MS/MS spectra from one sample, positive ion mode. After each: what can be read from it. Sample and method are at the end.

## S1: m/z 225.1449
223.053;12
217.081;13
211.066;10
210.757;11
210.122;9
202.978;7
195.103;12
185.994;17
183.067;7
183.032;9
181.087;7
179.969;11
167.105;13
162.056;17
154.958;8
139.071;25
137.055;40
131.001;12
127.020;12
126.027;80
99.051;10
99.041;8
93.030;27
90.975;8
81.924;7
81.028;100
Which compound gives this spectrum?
Ion formula probably C11H22NaO3+. Another ion of the same compound would help confirm this. Much of the strong signal is not assigned to this ion. Elutes at 370 s.

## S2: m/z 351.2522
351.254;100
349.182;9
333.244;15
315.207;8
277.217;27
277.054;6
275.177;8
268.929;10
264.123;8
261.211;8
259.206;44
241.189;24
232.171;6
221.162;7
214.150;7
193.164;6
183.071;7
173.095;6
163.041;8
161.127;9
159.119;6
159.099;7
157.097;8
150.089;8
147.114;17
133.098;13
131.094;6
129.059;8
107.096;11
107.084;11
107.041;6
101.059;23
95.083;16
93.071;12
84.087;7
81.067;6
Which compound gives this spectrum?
Ion C21H35O4+, likely [M+H]+ of C21H34O4; structure open. Elutes at 371 s.

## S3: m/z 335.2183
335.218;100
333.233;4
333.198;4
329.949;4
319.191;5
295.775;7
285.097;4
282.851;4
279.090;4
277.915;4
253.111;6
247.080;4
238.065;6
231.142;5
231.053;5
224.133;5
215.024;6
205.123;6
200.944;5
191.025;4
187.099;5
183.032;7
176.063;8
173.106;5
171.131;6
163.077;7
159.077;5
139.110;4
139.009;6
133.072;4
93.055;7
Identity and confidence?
Ion formula probably C18H32NaO4+. This scan alone may not settle the call. Elutes at 374 s.

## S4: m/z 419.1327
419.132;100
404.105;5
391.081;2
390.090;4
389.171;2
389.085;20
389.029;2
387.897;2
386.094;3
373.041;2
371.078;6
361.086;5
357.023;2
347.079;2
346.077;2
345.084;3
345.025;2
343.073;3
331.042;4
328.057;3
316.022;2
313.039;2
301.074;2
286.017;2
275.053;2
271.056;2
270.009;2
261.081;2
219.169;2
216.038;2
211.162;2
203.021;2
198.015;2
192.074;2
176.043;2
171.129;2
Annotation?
Ion C21H23O9+, likely [M+H]+ of C21H22O9; structure open. Elutes at 380 s.

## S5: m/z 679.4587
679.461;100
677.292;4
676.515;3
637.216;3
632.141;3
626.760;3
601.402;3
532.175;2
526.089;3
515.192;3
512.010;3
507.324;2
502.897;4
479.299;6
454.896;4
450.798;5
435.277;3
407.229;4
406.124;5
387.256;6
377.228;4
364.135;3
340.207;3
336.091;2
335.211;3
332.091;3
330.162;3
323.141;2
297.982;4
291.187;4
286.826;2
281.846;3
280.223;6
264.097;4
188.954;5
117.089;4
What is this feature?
Ion formula C33H68NaO12+; adduct and structure open. Another ion of the same compound would help confirm this. Elutes at 380 s.

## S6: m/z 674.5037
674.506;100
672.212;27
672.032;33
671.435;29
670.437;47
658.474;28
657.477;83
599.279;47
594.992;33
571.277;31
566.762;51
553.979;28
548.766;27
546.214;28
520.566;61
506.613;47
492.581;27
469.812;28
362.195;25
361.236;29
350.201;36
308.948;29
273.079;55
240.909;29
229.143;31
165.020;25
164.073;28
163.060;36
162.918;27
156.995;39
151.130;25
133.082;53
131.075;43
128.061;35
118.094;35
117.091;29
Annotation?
Ion formula probably C33H72NO12+. Another ion of the same compound would help confirm this. Much of the strong signal is not assigned to this ion. Elutes at 381 s.

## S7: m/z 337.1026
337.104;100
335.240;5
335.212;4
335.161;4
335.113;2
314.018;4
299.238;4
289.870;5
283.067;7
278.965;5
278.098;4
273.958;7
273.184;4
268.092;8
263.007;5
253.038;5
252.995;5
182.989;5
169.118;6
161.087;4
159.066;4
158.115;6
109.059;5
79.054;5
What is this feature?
Ion formula probably C18H18NaO5+. Another ion of the same compound would help confirm this. Elutes at 385 s.

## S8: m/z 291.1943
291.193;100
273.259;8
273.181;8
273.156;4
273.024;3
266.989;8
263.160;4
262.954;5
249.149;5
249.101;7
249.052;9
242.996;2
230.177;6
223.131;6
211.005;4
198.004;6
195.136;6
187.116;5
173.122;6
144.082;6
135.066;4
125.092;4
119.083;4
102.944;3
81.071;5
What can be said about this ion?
Ion formula probably C18H27O3+. This scan alone may not settle the call. Elutes at 387 s.

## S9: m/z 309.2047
309.207;6 [precursor]
293.207;5
292.202;19
291.194;100 [C18H27O3+ (loss of H2O)]
273.183;7 [C18H25O2+ (loss of 2 H2O)]
224.135;5
223.131;17 [C13H19O3+ (loss of C5H10O)]
211.136;5
189.113;7
125.095;5 [C8H13O+]
97.100;5 [C7H13+]
Best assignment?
Ion C18H29O4+, likely [M+H]+ of C18H28O4; structure open. Estimated probability 0.77. Elutes at 389 s.

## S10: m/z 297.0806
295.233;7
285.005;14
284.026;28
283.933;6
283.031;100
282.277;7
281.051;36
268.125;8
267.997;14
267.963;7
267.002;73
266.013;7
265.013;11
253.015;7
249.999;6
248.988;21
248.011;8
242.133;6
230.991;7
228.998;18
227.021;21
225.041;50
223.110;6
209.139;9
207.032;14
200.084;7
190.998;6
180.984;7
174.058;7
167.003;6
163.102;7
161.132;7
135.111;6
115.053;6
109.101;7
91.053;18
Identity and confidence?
Low-mass fragments fit 161.132 C12H17+, 109.101 C8H13+. No confident formula. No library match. Elutes at 394 s.

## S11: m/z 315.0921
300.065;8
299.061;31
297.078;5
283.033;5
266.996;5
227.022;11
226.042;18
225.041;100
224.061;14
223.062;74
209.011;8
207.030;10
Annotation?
Reads as siloxane background ion. Estimated probability 0.95. Elutes at 395 s.

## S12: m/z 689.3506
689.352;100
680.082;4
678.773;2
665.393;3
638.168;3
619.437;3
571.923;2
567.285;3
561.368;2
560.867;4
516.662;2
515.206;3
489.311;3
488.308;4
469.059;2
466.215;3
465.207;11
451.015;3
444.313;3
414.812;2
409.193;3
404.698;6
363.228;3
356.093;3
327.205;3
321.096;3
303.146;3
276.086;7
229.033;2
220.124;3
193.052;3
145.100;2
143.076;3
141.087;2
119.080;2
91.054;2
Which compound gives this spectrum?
Low-mass fragments fit 145.100 C11H13+, 119.080 C4H11N2O2+, 91.054 C7H7+. Commonly read as 91.054 (benzyl or tropylium), though other structures fit. No confident formula. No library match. Elutes at 398 s.

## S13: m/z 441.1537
439.280;8
427.314;8
421.191;7
411.099;5
403.184;8
396.455;5
387.243;6
369.935;6
353.276;5
350.145;5
350.044;6
346.103;5
345.094;15 [C18H17O7+ (loss of C6H8O)]
344.085;100
343.079;45 [C18H15O7+ (loss of C6H10O)]
334.822;10
327.047;5 [C17H11O7+]
326.093;6
316.086;5
315.156;7
315.083;12 [C17H15O6+]
297.033;6
270.051;5
269.112;5
269.052;5
268.984;4
263.919;7
197.016;5
196.912;5
195.139;7
175.128;8
173.042;8
133.081;7
131.052;13
101.053;5
93.014;6
Annotation?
Ion formula probably C24H25O8+. Estimated probability 0.53. Elutes at 399 s.

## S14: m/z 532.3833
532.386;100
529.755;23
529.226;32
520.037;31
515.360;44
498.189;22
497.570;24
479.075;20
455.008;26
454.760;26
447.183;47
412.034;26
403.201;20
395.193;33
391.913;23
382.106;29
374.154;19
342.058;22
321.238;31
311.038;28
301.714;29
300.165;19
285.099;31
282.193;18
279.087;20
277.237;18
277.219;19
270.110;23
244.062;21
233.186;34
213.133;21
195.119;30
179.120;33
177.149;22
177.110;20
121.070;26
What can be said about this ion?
Ion formula C28H54NO8+; adduct and structure open. This scan alone may not settle the call. Elutes at 402 s.

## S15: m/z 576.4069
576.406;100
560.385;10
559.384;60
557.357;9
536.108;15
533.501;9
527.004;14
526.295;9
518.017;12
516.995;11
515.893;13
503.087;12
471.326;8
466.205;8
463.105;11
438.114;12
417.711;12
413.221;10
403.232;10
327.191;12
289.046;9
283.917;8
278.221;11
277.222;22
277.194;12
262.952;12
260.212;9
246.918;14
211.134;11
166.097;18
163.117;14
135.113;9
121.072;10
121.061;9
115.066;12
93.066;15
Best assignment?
Ion formula C30H58NO9+; adduct and structure open. This scan alone may not settle the call. Elutes at 403 s.

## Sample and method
Species: Citrus sinensis
Instrument: maXis 4G
Material: leaf
Extract: ethanol (100%)
Data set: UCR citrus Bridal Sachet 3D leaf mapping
